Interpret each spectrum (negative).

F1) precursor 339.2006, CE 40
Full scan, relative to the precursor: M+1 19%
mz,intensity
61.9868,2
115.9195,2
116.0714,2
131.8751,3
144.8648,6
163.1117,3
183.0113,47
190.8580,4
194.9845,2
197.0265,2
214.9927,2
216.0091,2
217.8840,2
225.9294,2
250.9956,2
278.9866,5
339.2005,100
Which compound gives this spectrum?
Fragment formulas: 183.0113 C8H7O3S-, 163.1117 C11H15O-. Ion C19H31O3S-, likely [M-H]- of C19H32O3S; structure open. Likely class: Benzene and substituted derivatives. tR 16.6 min.
Chance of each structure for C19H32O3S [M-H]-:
4-tridecan-3-ylbenzenesulfonic acid, CCCCCCCCCCC(CC)c1ccc(S(=O)(=O)O)cc1 0.07
4-tridecan-5-ylbenzenesulfonic acid, CCCCCCCCC(CCCC)c1ccc(S(=O)(=O)O)cc1 0.05
4-tridecan-7-ylbenzenesulfonic acid, CCCCCCC(CCCCCC)c1ccc(S(=O)(=O)O)cc1 0.03
something else 0.85

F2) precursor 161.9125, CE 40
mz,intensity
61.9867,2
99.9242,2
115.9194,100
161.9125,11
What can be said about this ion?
Likely inorganic or metal-containing ion. tR 16.9 min.

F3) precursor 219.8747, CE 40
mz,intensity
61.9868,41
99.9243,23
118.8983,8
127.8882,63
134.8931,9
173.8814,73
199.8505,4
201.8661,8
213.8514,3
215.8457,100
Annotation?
Likely inorganic or metal-containing ion. The spectrum may be mixed. tR 16.5 min.

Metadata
Species: Mus musculus
Mass spectrometer: Thermo Q Exactive Plus Orbitrap
Material: heart
Treatment: sham surgery (control)
Time: 2 weeks post-surgery
Genotype: Fgf21 floxed control (wild type)
Method: negative ion mode, reversed phase C18
Run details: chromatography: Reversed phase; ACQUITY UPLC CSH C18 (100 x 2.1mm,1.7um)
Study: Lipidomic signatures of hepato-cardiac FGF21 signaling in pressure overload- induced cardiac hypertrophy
